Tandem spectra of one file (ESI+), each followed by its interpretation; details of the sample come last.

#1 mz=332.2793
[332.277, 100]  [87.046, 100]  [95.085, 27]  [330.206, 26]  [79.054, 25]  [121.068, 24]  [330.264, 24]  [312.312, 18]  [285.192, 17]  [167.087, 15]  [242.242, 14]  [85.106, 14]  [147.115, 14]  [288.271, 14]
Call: Fragments with one fitting formula: 95.085 C7H11+, 79.054 C6H7+. Retention 271 s.

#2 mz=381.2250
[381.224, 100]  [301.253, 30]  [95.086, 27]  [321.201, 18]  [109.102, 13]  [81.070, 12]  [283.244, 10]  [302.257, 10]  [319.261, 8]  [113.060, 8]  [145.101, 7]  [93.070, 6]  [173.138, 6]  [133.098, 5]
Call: Composition C19H34NaO6+; not identified further. A better scan would help confirm this. Retention 276 s.

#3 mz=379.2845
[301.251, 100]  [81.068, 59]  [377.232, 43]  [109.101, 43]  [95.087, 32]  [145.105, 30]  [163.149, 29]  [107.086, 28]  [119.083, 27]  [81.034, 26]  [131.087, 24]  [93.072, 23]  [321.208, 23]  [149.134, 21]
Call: Composition C23H39O4+; not identified further. Retention 279 s.

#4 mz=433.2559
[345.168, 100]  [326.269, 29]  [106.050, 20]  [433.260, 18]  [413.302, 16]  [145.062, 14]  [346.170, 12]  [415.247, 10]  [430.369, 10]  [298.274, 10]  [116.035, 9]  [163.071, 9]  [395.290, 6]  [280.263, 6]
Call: Best ion formula, uncertain: C23H38NaO6+. The call may need more than this one scan. Estimated probability 0.59. Retention 271 s.
Annotated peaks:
  m/z 433.260 precursor
  m/z 415.247 C23H36NaO5+ loss of H2O
  m/z 345.168 C18H26NaO5+ loss of C5H12O
  m/z 145.062 C8H10NaO+

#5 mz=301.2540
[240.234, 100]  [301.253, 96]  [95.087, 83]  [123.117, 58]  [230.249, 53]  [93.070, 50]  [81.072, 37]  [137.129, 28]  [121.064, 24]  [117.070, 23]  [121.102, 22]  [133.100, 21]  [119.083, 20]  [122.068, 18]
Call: Best ion formula, uncertain: C21H33O+. Some main peaks are unassigned, so the spectrum may be mixed. Retention 273 s.

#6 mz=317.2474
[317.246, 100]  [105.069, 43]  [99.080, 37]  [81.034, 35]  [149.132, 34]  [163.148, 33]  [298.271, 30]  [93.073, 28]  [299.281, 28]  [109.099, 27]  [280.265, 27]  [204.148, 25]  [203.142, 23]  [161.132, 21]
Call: Composition C21H33O2+; not identified further. Retention 287 s.

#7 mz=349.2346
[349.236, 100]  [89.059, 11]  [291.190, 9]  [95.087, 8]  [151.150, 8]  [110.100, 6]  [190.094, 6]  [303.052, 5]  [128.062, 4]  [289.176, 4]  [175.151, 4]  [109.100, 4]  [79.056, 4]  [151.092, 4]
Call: Composition C19H34NaO4+; not identified further. Another ion of the same compound would help confirm this. Retention 269 s.

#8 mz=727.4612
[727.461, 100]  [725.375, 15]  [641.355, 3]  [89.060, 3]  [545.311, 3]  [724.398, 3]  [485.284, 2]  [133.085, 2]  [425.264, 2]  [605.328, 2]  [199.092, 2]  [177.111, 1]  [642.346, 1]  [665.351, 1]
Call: Fragments with one fitting formula: 89.060 C4H9O2+. Often a marker: 89.060 (polyethylene glycol unit); isomers are possible. Retention 293 s.

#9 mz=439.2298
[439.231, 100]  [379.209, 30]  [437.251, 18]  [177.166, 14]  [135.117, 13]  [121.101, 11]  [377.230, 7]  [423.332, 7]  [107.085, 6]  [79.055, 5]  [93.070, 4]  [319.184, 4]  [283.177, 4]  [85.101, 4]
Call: Ion C21H36NaO8+, likely [M+Na]+ of C21H36O8; structure open. Estimated probability 0.89. Retention 263 s.
Annotated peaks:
  m/z 439.231 precursor
  m/z 379.209 C19H32NaO6+ loss of C2H4O2
  m/z 377.230 C20H34NaO5+ loss of CH2O3
  m/z 283.177 C12H27O7+
  m/z 135.117 C10H15+
  m/z 121.101 C9H13+
  m/z 107.085 C8H11+
  m/z 93.070 C7H9+
  m/z 85.101 C6H13+
  m/z 79.055 C6H7+

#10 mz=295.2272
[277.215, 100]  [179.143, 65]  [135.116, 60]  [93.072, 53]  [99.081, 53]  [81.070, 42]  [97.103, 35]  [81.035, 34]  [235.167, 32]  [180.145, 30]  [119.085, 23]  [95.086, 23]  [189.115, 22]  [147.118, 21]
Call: Composition C18H31O3+; not identified further. A better scan would help confirm this. Retention 286 s.

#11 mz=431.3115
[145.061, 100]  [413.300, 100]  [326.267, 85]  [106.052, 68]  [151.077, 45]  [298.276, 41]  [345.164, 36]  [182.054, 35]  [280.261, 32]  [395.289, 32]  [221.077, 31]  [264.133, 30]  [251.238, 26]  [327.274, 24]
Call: Ion C22H43N2O6+, likely [M+H]+ of C22H42N2O6; structure open. Class: Carboxylic acids and derivatives. A better scan would help confirm this. Estimated probability 0.92. Retention 276 s.
Annotated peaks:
  m/z 413.300 C22H41N2O5+ loss of H2O
  m/z 395.289 C22H39N2O4+ loss of 2 H2O
  m/z 298.276 C18H36NO2+
  m/z 251.238 C17H31O+
  m/z 221.077 C7H13N2O6+
  m/z 151.077 C9H11O2+
  m/z 145.061 C5H9N2O3+
Chance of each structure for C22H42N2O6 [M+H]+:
  N-3-hydroxy-13-methyl-hexadecanoyl glycyl-serine, CC(C)CCCCCCCCCCCC(O)CC(=O)NCC(=O)NC(CO)C(=O)O (0.42)
  CCCCCCCCCCCCCCC(O)CC(=O)NCC(=O)NC(CO)C(=O)O (in silico) (0.03)
  none of these (0.55)

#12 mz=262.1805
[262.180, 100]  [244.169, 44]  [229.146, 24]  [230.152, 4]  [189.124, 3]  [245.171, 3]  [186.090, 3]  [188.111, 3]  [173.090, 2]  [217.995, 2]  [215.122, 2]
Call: Ion C16H24NO2+, likely [M+H]+ of C16H23NO2; structure open. A better scan would help confirm this. Estimated probability 0.88. Retention 258 s.
Annotated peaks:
  m/z 262.180 precursor
  m/z 244.169 C16H22NO+ loss of H2O
  m/z 229.146 C15H19NO+•

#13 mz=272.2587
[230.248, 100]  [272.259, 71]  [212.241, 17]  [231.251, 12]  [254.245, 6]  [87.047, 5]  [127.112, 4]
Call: Ion C16H34NO2+, likely [M+H]+ of C16H33NO2; structure open. A better scan would help confirm this. Estimated probability 0.89. Retention 281 s.
Annotated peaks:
  m/z 272.259 precursor
  m/z 230.248 C14H32NO+ loss of C2H2O
  m/z 127.112 C8H15O+

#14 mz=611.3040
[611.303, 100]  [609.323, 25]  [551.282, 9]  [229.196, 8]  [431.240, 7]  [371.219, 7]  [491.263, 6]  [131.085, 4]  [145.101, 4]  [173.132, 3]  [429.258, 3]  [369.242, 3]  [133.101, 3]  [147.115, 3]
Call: Losses from the precursor: C2H4O2 to 551.282, C6H12O6 to 431.240. Fragments with one fitting formula: 145.101 C11H13+, 133.101 C10H13+. Retention 263 s.

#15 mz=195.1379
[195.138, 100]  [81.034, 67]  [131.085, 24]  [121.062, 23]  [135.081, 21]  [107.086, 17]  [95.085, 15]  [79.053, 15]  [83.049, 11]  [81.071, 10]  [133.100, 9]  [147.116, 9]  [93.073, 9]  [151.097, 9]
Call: Ion C12H19O2+, likely [M+H]+ of C12H18O2; structure open. A better scan would help confirm this. Estimated probability 0.71. Retention 286 s.
Annotated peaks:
  m/z 195.138 precursor
  m/z 135.081 C9H11O+ loss of C3H8O
  m/z 131.085 C10H11+ loss of C2H8O2
  m/z 107.086 C8H11+ loss of C4H8O2
  m/z 95.085 C7H11+
  m/z 83.049 C5H7O+
  m/z 81.034 C5H5O+
Chance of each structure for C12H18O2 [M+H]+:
  5-cyclohexyl-3a,4,5,6a-tetrahydrofuro[2,3-b]furan, C1=CC2CC(C3CCCCC3)OC2O1 (0.04)
  Myrtenyl acetate, CC(=O)OCC1=CCC2CC1C2(C)C (0.03)
  11-ethyl-1-oxaspiro[5.5]undec-2-en-4-one, CCC1CCCCC12CC(=O)C=CO2 (0.03)
  none of these (0.90)

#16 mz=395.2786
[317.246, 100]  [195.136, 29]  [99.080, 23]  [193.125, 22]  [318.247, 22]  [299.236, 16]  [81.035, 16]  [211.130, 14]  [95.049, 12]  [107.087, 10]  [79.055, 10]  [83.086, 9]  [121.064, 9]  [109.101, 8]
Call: Best ion formula, uncertain: C23H39O5+. Estimated probability 0.81. Retention 287 s.
Annotated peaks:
  m/z 317.246 C21H33O2+ loss of C2H6O3
  m/z 299.236 C21H31O+ loss of C2H8O4
  m/z 121.064 C8H9O+
  m/z 109.101 C8H13+
  m/z 99.080 C6H11O+
  m/z 95.049 C6H7O+
  m/z 83.086 C6H11+
  m/z 81.035 C5H5O+
  m/z 79.055 C6H7+

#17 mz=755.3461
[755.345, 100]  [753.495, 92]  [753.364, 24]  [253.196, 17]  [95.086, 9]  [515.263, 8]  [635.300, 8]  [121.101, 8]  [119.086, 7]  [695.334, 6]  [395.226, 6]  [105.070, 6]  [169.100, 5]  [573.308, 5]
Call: Fragments with one fitting formula: 119.086 C9H11+, 105.070 C8H9+, 95.086 C7H11+. Retention 258 s.

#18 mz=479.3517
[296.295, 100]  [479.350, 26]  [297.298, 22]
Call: Tentatively CCCCCCCCCCCCCCCC(=O)NCCC[N+](C)(C)CC(O)CS(=O)(=O)[O-] or a related isomer (C24H50N2O5S, [M+H]+). Estimated probability 0.69. Retention 266 s.
Annotated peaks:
  m/z 479.350 precursor
  m/z 296.295 C19H38NO+
Chance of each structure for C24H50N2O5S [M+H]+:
  CCCCCCCCCCCCCCCC(=O)NCCC[N+](C)(C)CC(O)CS(=O)(=O)[O-] (0.69)
  none of these (0.31)

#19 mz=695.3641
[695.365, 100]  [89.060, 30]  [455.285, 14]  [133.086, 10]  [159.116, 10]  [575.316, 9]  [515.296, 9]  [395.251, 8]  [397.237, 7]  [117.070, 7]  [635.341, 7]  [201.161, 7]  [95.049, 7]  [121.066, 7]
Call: Losses from the precursor: C2H4O2 to 635.341. Fragments with one fitting formula: 121.066 C8H9O+, 117.070 C9H9+, 89.060 C4H9O2+. Often a marker: 89.060 (polyethylene glycol unit); isomers are possible. Retention 277 s.

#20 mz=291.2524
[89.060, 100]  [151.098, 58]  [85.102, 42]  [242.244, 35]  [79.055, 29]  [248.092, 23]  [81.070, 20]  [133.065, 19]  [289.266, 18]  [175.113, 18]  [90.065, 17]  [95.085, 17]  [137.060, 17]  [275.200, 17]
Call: Best ion formula, uncertain: C16H35O4+. Retention 268 s.

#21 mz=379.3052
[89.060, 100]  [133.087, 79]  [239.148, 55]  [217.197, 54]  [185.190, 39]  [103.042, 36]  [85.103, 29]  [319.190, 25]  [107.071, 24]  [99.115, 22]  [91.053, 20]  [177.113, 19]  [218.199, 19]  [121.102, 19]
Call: Ion C20H43O6+, likely [M+H]+ of C20H42O6; structure open. Retention 264 s.

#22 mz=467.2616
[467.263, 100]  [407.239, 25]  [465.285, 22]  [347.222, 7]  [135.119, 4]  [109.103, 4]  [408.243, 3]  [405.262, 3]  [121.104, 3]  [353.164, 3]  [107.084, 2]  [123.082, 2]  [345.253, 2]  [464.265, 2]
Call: Best ion formula, uncertain: C23H40NaO8+. A better scan would help confirm this. Retention 276 s.

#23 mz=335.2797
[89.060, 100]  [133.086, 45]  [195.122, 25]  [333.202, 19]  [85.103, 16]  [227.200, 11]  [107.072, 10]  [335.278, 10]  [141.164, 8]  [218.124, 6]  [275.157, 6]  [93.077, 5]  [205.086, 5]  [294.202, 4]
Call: Tentatively 2-[2-[2-(2-decoxyethoxy)ethoxy]ethoxy]ethanol, CCCCCCCCCCOCCOCCOCCOCCO or a related isomer (C18H38O5, [M+H]+). Class: Organooxygen compounds. Estimated probability 0.51. Retention 265 s.
Annotated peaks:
  m/z 335.278 precursor
  m/z 195.122 C8H19O5+
  m/z 141.164 C10H21+
  m/z 85.103 C6H13+
Chance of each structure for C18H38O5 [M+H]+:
  2-[2-[2-(2-decoxyethoxy)ethoxy]ethoxy]ethanol, CCCCCCCCCCOCCOCCOCCOCCO (0.51)
  2-[2-[2-[2-(3-methylnonoxy)ethoxy]ethoxy]ethoxy]ethanol, CCCCCCC(C)CCOCCOCCOCCOCCO (0.06)
  2-[2-[2-[2-(2-methylnonoxy)ethoxy]ethoxy]ethoxy]ethanol, CCCCCCCC(C)COCCOCCOCCOCCO (0.03)
  none of these (0.40)

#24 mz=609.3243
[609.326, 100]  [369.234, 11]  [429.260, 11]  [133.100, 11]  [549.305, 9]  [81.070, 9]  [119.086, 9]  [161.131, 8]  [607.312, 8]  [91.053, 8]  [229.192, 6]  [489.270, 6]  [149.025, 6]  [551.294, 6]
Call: Losses from the precursor: C2H4O2 to 549.305, C6H12O6 to 429.260. Fragments with one fitting formula: 119.086 C9H11+, 81.070 C6H9+. Retention 270 s.

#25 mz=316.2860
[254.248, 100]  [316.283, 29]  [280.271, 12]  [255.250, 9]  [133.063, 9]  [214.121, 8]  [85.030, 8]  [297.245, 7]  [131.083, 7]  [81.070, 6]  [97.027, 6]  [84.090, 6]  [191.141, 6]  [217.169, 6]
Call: Best ion formula, uncertain: C18H38NO3+. Estimated probability 0.61. Retention 280 s.
Annotated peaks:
  m/z 316.283 precursor
  m/z 254.248 C16H32NO+ loss of C2H6O2
  m/z 85.030 C4H5O2+
  m/z 81.070 C6H9+
Chance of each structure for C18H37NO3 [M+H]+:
  N-[2-(2-hydroxyethoxy)ethyl]tetradecanamide, CCCCCCCCCCCCCC(=O)NCCOCCO (0.20)
  none of these (0.80)

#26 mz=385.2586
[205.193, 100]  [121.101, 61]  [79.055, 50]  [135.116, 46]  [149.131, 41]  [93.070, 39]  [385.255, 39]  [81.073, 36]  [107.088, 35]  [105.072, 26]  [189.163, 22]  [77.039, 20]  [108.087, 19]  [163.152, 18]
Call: Best ion formula, uncertain: C21H37O6+. Retention 291 s.

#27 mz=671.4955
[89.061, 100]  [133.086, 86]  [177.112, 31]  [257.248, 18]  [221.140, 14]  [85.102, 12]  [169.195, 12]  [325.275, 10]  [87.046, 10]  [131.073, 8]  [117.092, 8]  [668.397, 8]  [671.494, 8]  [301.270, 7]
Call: Ion C34H71O12+, likely [M+H]+ of C34H70O12; structure open. Class: Organooxygen compounds. Estimated probability 0.77. Retention 301 s.
Annotated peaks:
  m/z 671.494 precursor
  m/z 325.275 C20H37O3+
  m/z 257.248 C16H33O2+
  m/z 221.140 C10H21O5+
  m/z 177.112 C8H17O4+
  m/z 169.195 C12H25+
  m/z 133.086 C6H13O3+
  m/z 117.092 C6H13O2+
  m/z 89.061 C4H9O2+
  m/z 87.046 C4H7O2+
  m/z 85.102 C6H13+
Chance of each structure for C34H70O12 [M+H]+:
  CCCCCCCCCCCCOCCOCCOCCOCCOCCOCCOCCOCCOCCOCCOCCO (0.40)
  none of these (0.60)

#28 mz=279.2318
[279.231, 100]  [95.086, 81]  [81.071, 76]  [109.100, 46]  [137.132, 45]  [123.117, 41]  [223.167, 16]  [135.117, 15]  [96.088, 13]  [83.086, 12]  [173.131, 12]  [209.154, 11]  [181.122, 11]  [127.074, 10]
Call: Probably FA 18:3, C18H30O2, as [M+H]+. Estimated probability 0.80. Retention 275 s.
Annotated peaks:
  m/z 279.231 precursor
  m/z 209.154 C13H21O2+ loss of C5H10
  m/z 181.122 C11H17O2+ loss of C7H14
  m/z 137.132 C10H17+
  m/z 135.117 C10H15+
  m/z 123.117 C9H15+
  m/z 95.086 C7H11+
  m/z 83.086 C6H11+
  m/z 81.071 C6H9+

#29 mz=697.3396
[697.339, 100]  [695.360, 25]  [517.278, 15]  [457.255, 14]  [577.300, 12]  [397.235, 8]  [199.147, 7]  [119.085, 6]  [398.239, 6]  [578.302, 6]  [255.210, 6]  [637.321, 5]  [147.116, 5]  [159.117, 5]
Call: Losses from the precursor: C2H4O2 to 637.321, C6H12O6 to 517.278. Fragments with one fitting formula: 159.117 C12H15+. Retention 269 s.

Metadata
Organism: Homo sapiens
MS platform: maXis
Study design: Fecal samples from American Gut participants were profiled by untargeted LC-MS/MS to demonstrate feature-based molecular networking. Participants are grouped by how many types of plants they eat per week, and other lifestyle factors are recorded.
Preparation in this study: Fecal extracts analysed by untargeted LC-MS/MS on a Bruker maXis qTOF mass spectrometer.
Material: feces
Method: maXis qTOF LC-MS/MS
Plant types per week: fewer than 5
Dataset: Feature-Based Molecular Networking Workshop - American Gut subset with metadata for plant consumption
Keywords: AMG, workshop, feature-based molecular networking
